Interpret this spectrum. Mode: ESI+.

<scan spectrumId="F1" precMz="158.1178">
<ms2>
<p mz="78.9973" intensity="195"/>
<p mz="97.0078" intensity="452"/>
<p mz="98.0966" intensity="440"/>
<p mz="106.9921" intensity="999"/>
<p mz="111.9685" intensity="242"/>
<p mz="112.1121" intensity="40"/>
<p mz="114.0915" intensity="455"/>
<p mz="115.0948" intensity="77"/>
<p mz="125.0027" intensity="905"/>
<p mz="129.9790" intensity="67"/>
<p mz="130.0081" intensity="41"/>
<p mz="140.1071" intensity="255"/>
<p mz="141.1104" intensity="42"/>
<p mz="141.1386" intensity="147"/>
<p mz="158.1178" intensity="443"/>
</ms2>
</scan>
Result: Tentative composition C8H16NO2+. Some main peaks are unassigned, so the spectrum may be mixed. RT = 0.5 min

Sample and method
Instrument: Q Exactive
Run type: blank
Method: Q Exactive LC-MS
Title: 220420 PlumesBlooms EnvMetabOrbi
Accession: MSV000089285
